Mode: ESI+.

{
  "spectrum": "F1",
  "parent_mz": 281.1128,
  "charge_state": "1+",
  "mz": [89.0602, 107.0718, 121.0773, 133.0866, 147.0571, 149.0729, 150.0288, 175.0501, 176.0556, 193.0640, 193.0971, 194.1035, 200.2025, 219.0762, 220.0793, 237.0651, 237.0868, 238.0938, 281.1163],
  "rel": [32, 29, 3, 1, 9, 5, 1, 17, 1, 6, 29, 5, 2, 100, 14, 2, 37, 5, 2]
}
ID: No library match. Ranked ion formulas (unconfirmed): C13H17N2O5+ 0.24. Fragments with one fitting formula: 89.0602 C4H9O2+. Possible markers: 89.0602 (polyethylene glycol unit). Retention time: 0.1 min.

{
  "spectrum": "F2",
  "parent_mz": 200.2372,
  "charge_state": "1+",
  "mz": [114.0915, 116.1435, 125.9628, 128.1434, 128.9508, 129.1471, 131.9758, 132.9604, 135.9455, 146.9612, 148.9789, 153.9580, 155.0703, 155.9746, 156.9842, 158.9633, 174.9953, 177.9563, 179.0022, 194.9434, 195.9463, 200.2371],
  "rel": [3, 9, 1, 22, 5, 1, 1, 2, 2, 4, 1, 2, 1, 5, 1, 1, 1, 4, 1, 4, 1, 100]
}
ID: Best ion formula, uncertain: C13H30N+. This scan alone may not settle the call. Estimated probability 0.88. Retention time: 0.2 min.
Annotated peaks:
  116.1435 = C7H18N+ loss of C6H12
  128.1434 = C8H18N+ loss of C5H12
  200.2371 = C13H30N+ precursor

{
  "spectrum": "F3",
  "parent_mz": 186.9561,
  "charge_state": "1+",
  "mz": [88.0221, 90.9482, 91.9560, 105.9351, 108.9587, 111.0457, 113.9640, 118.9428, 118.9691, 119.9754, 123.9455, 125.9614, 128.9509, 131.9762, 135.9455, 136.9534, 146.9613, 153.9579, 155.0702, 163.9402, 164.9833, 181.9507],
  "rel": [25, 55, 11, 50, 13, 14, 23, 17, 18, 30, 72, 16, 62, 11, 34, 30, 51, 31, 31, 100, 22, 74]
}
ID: Reads as inorganic or metal-containing ion. Estimated probability 0.80. Retention time: 0.2 min.

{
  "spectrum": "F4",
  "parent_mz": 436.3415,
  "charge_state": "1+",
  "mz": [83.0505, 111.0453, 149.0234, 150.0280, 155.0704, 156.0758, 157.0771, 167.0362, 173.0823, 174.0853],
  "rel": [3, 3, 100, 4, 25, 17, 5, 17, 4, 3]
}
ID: Likely formula C26H42O4 ([M+NH4]+, ion C26H46NO4+). Likely class: Benzene and substituted derivatives. This scan alone may not settle the call. Estimated probability 0.77. Retention time: 0.2 min.
Candidates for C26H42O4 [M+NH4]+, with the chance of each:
  Dinonyl phthalate, CCCCCCCCCOC(=O)c1ccccc1C(=O)OCCCCCCCCC (0.07)
  dinonan-2-yl benzene-1,3-dicarboxylate, CCCCCCCC(C)OC(=O)c1cccc(C(=O)OC(C)CCCCCCC)c1 (0.03)
  none of these (0.90)
Annotated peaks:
  149.0234 = C8H5O3+
  155.0704 = C8H11O3+

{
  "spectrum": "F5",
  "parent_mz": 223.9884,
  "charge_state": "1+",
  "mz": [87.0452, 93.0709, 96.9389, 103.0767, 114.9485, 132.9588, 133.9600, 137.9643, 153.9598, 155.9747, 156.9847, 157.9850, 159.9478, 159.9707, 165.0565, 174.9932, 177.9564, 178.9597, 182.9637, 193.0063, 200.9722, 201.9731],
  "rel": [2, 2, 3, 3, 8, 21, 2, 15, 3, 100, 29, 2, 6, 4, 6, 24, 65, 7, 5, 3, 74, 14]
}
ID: Reads as inorganic or metal-containing ion. Estimated probability 0.80. Retention time: 0.2 min.

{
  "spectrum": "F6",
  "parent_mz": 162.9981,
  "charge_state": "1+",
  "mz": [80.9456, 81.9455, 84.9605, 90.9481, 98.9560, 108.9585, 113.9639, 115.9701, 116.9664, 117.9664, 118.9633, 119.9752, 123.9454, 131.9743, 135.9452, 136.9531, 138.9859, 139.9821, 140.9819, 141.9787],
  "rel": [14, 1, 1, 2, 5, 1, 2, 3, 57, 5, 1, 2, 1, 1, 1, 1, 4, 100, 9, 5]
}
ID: Reads as inorganic or metal-containing ion. Estimated probability 0.80. Retention time: 0.2 min.

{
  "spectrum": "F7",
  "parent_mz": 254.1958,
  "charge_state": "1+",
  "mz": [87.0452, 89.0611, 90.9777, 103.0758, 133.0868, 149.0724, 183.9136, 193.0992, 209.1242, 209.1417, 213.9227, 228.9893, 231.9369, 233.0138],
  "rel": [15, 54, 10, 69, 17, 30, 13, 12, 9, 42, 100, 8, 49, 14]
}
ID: Best ion formula, uncertain: C11H28NO5+. Some main peaks are unassigned, so the spectrum may be mixed. Retention time: 0.3 min.

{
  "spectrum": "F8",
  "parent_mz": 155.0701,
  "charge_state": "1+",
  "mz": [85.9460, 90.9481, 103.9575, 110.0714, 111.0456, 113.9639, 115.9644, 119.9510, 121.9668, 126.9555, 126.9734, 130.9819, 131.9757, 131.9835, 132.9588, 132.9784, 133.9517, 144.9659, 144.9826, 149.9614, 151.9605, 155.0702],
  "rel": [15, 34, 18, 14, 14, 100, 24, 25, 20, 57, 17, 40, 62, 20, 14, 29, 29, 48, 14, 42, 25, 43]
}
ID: Reads as inorganic or metal-containing ion. Estimated probability 0.80. Retention time: 0.3 min.

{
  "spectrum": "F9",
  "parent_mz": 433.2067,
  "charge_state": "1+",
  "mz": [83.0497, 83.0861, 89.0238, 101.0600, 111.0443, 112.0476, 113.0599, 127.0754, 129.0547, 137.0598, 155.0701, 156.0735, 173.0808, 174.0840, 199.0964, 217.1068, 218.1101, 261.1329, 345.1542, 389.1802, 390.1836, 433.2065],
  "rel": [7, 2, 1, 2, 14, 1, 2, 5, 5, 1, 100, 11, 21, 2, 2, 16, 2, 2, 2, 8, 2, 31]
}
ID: Tentatively 1,4,7,14,17,20-hexaoxacyclohexacosane-8,13,21,26-tetrone, O=C1CCCCC(=O)OCCOCCOC(=O)CCCCC(=O)OCCOCCO1 (C20H32O10, [M+H]+). Likely class: Carboxylic acids and derivatives. Estimated probability 0.67. Retention time: 0.3 min.
Candidates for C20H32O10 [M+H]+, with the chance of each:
  1,4,7,14,17,20-hexaoxacyclohexacosane-8,13,21,26-tetrone, O=C1CCCCC(=O)OCCOCCOC(=O)CCCCC(=O)OCCOCCO1 (0.67)
  none of these (0.33)
Annotated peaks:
  83.0497 = C5H7O+
  111.0443 = C6H7O2+
  127.0754 = C7H11O2+
  129.0547 = C6H9O3+
  155.0701 = C8H11O3+
  173.0808 = C8H13O4+
  217.1068 = C10H17O5+
  389.1802 = C18H29O9+ loss of C2H4O
  433.2065 = C20H33O10+ precursor

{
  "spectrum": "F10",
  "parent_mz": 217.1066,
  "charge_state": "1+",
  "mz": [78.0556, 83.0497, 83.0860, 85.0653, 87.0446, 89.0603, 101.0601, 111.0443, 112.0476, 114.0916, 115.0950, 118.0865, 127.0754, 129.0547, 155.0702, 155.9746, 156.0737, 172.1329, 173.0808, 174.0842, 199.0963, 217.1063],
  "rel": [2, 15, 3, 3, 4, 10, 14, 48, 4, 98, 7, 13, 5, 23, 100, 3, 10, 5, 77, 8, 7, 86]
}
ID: Best ion formula, uncertain: C10H17O5+. Likely class: Carboxylic acids and derivatives. Estimated probability 0.78. Retention time: 0.3 min.
Annotated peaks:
  83.0497 = C5H7O+ loss of C5H10O4
  89.0603 = C4H9O2+ loss of C6H8O3
  101.0601 = C5H9O2+ loss of C5H8O3
  111.0443 = C6H7O2+ loss of C4H10O3
  127.0754 = C7H11O2+ loss of C3H6O3
  129.0547 = C6H9O3+ loss of C4H8O2
  155.0702 = C8H11O3+ loss of C2H6O2
  173.0808 = C8H13O4+ loss of C2H4O
  199.0963 = C10H15O4+ loss of H2O
  217.1063 = C10H17O5+ precursor

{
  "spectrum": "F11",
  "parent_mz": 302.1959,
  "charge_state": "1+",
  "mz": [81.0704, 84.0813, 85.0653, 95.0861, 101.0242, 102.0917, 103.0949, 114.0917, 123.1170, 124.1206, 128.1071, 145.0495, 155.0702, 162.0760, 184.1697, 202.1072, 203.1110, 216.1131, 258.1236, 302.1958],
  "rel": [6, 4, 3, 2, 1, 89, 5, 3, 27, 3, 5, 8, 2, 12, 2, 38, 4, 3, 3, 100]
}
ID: Tentatively CC1(C)CC(OC(=O)CCC(=O)O)CC(C)(C)N1CCO or a related isomer (C15H27NO5, [M+H]+). Estimated probability 0.51. Retention time: 0.3 min.
Candidates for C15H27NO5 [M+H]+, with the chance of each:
  CC1(C)CC(O)CC(C)(C)N1CCOC(=O)CCC(=O)O (0.30)
  CC1(C)CC(OC(=O)CCC(=O)O)CC(C)(C)N1CCO (0.30)
  none of these (0.40)
Annotated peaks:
  81.0704 = C6H9+
  84.0813 = C5H10N+
  102.0917 = C5H12NO+
  123.1170 = C9H15+ loss of C6H13NO5
  128.1071 = C7H14NO+ loss of C8H14O4
  145.0495 = C6H9O4+ loss of C9H19NO
  162.0760 = C6H12NO4+ loss of C9H16O
  202.1072 = C9H16NO4+ loss of C6H12O
  302.1958 = C15H28NO5+ precursor

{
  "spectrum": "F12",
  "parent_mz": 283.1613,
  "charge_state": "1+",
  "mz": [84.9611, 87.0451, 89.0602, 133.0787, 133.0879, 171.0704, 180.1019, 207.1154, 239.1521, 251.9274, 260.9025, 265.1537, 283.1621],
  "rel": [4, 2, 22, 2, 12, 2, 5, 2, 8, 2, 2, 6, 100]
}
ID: Best ion formula, uncertain: C12H24N2NaO4+. Another ion of the same compound would help confirm this. Estimated probability 0.50. Retention time: 0.4 min.
Annotated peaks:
  87.0451 = C4H7O2+ loss of C8H17N2NaO2
  89.0602 = C4H9O2+ loss of C8H15N2NaO2
  180.1019 = C10H14NO2+ loss of C2H10NNaO2
  265.1537 = C12H22N2NaO3+ loss of H2O
  283.1621 = C12H24N2NaO4+ precursor

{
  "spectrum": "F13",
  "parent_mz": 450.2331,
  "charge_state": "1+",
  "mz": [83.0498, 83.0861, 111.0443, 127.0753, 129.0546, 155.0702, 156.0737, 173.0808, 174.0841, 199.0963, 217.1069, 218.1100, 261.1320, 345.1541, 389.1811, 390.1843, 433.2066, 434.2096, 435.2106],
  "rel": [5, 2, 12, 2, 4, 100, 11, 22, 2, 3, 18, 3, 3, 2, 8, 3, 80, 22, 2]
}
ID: Likely 1,4,7,14,17,20-hexaoxacyclohexacosane-8,13,21,26-tetrone, O=C1CCCCC(=O)OCCOCCOC(=O)CCCCC(=O)OCCOCCO1 (C20H32O10, [M+NH4]+). Likely class: Carboxylic acids and derivatives. Estimated probability 0.74. Retention time: 0.4 min.
Candidates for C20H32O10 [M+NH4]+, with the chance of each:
  1,4,7,14,17,20-hexaoxacyclohexacosane-8,13,21,26-tetrone, O=C1CCCCC(=O)OCCOCCOC(=O)CCCCC(=O)OCCOCCO1 (0.74)
  none of these (0.26)
Annotated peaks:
  83.0498 = C5H7O+
  111.0443 = C6H7O2+
  155.0702 = C8H11O3+
  173.0808 = C8H13O4+
  217.1069 = C10H17O5+
  389.1811 = C18H29O9+ loss of C2H7NO
  433.2066 = C20H33O10+ loss of NH3

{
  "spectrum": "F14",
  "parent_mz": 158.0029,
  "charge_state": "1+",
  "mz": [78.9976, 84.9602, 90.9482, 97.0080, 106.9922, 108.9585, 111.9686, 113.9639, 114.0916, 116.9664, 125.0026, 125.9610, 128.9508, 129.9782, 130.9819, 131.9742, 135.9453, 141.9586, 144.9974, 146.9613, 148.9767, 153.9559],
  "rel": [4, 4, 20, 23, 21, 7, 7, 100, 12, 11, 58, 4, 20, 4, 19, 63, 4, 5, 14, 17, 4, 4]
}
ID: Reads as inorganic or metal-containing ion. Estimated probability 0.80. Retention time: 0.4 min.

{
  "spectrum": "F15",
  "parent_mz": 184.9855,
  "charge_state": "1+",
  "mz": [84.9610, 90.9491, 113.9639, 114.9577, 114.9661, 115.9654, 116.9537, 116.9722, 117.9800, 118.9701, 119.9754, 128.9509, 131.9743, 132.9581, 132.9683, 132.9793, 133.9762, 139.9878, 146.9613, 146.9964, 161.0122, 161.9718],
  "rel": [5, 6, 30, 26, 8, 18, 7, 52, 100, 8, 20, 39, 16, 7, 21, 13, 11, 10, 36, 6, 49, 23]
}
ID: Reads as inorganic or metal-containing ion. Estimated probability 0.80. Retention time: 0.4 min.

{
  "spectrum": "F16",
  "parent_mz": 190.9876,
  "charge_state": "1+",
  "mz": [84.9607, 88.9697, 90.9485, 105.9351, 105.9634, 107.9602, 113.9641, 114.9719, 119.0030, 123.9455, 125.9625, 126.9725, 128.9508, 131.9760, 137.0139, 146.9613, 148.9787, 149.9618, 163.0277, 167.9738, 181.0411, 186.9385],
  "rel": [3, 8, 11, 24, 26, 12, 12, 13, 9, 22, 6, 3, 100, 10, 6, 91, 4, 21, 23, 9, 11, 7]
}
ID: Reads as inorganic or metal-containing ion. Estimated probability 0.80. Retention time: 0.4 min.

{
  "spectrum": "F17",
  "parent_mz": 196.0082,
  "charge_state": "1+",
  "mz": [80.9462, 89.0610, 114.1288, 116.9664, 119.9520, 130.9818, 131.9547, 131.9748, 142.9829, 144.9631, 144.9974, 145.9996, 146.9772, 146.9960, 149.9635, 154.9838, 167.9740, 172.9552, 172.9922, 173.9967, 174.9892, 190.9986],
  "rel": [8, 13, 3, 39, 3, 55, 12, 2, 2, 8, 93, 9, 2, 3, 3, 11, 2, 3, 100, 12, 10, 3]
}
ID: Reads as inorganic or metal-containing ion. Estimated probability 0.80. Retention time: 0.4 min.

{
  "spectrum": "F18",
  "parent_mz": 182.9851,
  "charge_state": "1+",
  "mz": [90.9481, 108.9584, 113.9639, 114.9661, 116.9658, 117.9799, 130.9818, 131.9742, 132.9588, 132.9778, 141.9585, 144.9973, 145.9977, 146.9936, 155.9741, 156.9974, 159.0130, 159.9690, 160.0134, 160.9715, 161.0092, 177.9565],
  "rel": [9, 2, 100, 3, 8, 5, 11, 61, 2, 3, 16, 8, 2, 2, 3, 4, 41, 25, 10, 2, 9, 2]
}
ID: Reads as inorganic or metal-containing ion. Estimated probability 0.80. Retention time: 0.5 min.

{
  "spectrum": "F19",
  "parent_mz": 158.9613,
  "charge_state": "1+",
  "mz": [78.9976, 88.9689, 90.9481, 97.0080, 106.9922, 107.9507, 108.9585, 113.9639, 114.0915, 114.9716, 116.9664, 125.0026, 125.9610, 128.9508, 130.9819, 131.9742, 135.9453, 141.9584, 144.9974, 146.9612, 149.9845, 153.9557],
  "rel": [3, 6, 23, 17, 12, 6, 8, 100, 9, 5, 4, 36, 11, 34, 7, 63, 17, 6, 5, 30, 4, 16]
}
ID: Reads as inorganic or metal-containing ion. Estimated probability 0.80. Retention time: 0.5 min.

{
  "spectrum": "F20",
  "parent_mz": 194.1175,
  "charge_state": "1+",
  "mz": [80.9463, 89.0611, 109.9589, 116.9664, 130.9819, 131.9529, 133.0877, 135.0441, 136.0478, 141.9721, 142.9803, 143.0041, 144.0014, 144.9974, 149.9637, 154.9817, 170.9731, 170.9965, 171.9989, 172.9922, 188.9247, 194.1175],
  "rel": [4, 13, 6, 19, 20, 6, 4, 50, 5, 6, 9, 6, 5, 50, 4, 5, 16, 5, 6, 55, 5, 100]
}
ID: Best ion formula, uncertain: C11H16NO2+. Retention time: 0.5 min.

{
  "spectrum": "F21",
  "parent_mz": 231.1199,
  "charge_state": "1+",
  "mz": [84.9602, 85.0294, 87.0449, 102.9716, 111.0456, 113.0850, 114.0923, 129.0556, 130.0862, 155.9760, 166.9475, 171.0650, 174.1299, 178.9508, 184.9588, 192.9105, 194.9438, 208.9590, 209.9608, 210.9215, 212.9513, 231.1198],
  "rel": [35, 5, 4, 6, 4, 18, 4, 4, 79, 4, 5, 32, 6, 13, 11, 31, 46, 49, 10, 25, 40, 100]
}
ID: Best ion formula, uncertain: C9H20NaO5+. This scan alone may not settle the call. Some main peaks are unassigned, so the spectrum may be mixed. Retention time: 0.5 min.

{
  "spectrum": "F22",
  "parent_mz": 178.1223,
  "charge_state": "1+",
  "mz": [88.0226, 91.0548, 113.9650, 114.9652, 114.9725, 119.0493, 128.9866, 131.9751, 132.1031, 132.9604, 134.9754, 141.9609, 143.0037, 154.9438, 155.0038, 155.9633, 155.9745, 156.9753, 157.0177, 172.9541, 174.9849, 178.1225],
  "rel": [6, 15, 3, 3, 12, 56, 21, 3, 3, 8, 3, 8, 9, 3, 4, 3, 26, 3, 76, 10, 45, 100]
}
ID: Best ion formula, uncertain: C11H16NO+. This scan alone may not settle the call. Some main peaks are unassigned, so the spectrum may be mixed. Retention time: 0.5 min.

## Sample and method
Sample origin: Homo sapiens
Instrument: Q Exactive
Study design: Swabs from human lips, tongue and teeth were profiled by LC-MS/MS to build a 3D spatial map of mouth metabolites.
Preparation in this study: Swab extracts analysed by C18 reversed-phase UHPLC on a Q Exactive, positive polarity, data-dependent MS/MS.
Method: C18 RP-UHPLC, Q Exactive, positive mode
Material: mouth swab
Project: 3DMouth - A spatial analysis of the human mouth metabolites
